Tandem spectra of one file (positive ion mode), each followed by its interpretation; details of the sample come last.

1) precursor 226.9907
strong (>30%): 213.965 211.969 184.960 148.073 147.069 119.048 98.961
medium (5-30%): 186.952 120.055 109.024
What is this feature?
Tentative composition C7H8BrN4+. Much of the strong signal is not assigned to this ion. RT 1.5 min.

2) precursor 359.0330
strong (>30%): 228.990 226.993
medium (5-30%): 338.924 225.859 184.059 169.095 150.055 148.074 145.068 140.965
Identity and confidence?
Tentative composition C12H16BrN4O4+. A better scan would help confirm this. RT 2.6 min.
Candidates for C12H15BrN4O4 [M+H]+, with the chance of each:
- CNc1ncnc2c1c(Br)cn2C1OC(CO)C(O)C1O, p=0.21
- not listed, p=0.79
Assigned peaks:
- 148.074: C9H10NO+
- 150.055: C8H8NO2+
- 184.059: C8H10NO4+ loss of C4H6BrN3
- 226.993: C7H8BrN4+ loss of C5H8O4

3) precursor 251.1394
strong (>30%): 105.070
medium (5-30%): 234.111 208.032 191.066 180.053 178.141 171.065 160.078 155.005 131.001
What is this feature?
Tentative composition C13H19N2O3+. Much of the strong signal is not assigned to this ion. RT 2.8 min.

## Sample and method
Organism listed for the study: Scleractinia
Mass spectrometer: maXis
Preparation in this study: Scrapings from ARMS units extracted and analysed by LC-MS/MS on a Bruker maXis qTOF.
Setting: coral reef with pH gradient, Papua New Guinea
Material: ARMS unit scrapings
Method: maXis qTOF LC-MS
Title: Papua New Guinea pH gradient ARMS
